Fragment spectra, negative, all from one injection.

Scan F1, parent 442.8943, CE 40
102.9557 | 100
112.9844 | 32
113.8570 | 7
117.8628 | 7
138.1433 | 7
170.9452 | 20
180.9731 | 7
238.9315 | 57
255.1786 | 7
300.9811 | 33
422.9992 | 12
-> Likely inorganic or metal-containing ion. Confidence 0.80. It comes off at 7.7 min.

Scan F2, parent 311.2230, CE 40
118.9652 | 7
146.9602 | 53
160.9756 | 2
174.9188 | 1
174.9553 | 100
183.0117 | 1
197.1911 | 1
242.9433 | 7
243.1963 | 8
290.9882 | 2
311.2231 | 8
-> Ion formula C18H31O4-; adduct and structure open. This ion alone may not settle the call. Much of the strong signal is not assigned to this ion. The spectrum may be mixed. It comes off at 7.7 min.

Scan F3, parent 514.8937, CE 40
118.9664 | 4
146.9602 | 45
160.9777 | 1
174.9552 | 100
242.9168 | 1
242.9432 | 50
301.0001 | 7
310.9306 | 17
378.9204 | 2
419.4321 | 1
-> Likely inorganic or metal-containing ion. This scan alone may not settle the call. Confidence 0.78. It comes off at 7.7 min.

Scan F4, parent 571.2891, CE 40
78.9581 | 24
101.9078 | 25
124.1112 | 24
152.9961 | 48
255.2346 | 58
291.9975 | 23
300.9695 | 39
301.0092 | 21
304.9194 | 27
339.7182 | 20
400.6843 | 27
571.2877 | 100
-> Tentative composition C25H48O12P-. It comes off at 7.7 min.

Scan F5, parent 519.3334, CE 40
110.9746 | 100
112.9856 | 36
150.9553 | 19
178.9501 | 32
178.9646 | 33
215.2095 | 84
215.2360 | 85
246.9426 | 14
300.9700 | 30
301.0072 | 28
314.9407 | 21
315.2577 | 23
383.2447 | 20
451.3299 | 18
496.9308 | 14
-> Tentative composition C30H47O7-. This ion alone may not settle the call. Much of the strong signal is not assigned to this ion. The spectrum may be mixed. It comes off at 7.7 min.

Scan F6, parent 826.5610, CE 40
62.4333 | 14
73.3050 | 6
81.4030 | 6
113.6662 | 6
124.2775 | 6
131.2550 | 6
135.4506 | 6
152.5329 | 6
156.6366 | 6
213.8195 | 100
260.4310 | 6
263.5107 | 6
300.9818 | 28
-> Tentative composition C45H81NO10P-. This scan alone may not settle the call. Much of the strong signal is not assigned to this ion. It comes off at 7.7 min.

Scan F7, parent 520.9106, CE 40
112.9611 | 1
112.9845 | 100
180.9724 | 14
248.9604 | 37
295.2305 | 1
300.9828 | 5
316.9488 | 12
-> Likely inorganic or metal-containing ion. Confidence 0.80. It comes off at 7.7 min.

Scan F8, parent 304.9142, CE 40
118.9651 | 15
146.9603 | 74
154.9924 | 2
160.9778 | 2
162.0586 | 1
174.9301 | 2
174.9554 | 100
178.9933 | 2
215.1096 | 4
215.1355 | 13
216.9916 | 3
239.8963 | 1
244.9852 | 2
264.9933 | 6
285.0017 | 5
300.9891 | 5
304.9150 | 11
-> Likely inorganic or metal-containing ion. Confidence 0.80. It comes off at 7.7 min.

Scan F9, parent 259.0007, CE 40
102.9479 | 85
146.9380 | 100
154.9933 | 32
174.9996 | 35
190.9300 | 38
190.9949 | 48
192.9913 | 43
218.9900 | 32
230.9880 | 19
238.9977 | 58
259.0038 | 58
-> Reads as copper adduct ion (CuC6H11N3O3Na-). Confidence 0.67. It comes off at 7.7 min.

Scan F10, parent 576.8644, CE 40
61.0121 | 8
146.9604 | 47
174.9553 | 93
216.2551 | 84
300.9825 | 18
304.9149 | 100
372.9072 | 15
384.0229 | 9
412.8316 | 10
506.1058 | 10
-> Likely inorganic or metal-containing ion. Confidence 0.80. It comes off at 7.7 min.

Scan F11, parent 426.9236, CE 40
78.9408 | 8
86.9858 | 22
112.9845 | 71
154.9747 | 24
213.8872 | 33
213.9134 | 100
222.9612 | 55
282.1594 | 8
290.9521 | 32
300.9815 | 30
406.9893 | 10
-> Likely inorganic or metal-containing ion. Confidence 0.65. The spectrum may be mixed. It comes off at 7.6 min.

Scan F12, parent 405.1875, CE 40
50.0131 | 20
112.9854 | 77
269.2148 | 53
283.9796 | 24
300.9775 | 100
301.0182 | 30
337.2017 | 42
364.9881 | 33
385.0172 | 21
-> Tentative composition C20H28F3O5-. This ion alone may not settle the call. Much of the strong signal is not assigned to this ion. The spectrum may be mixed. It comes off at 7.7 min.

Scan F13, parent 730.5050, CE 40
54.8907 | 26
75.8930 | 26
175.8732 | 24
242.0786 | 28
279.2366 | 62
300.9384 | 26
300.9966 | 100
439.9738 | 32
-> Tentative composition C39H73NO9P-. This scan alone may not settle the call. Much of the strong signal is not assigned to this ion. It comes off at 7.6 min.

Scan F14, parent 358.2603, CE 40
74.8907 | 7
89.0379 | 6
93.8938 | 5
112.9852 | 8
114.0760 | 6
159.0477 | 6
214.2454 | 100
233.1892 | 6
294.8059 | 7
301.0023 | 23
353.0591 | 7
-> Tentative composition C19H36NO5-. Much of the strong signal is not assigned to this ion. It comes off at 7.7 min.

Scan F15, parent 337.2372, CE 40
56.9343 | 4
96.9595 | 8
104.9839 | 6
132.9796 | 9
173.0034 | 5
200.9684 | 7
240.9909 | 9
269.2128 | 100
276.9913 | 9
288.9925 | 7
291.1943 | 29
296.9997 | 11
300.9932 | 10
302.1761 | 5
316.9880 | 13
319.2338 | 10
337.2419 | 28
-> Tentative composition C18H34NaO4-. This ion alone may not settle the call. The spectrum may be mixed. It comes off at 7.7 min.

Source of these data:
Sample origin: Triticum aestivum
Instrument: Thermo Q Exactive HF-X Orbitrap
Method: negative polarity, C18
Material: grain
Strain: Zhengmai 7698
Extract: 80% methanol
This injection: sample source: wheat grains; cultivar: ZM7698
Dataset: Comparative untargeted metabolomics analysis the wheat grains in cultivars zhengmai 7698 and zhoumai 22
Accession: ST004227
